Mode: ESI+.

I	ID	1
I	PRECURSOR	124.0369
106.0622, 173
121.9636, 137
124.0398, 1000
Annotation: Tentative composition C4H7NNaO2+. This scan alone may not settle the call. Retention time: 8.0 min.

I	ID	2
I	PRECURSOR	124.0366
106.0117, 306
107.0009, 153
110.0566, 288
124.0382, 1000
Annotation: Tentative composition C4H7NNaO2+. This scan alone may not settle the call. Retention time: 7.9 min.

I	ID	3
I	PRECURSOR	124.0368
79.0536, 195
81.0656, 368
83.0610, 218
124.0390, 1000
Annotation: Tentative composition C6H6NO2+. Retention time: 7.9 min.

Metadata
Source: Homo sapiens
Acquired on: maXis
Study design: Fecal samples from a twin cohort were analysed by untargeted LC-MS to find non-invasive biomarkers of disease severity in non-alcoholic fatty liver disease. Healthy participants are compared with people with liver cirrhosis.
Sample: material: feces; method: reverse phase C18, ESI positive, maXis II; clinical group: healthy; extract: methanol-water (1:1)
Title: twin study
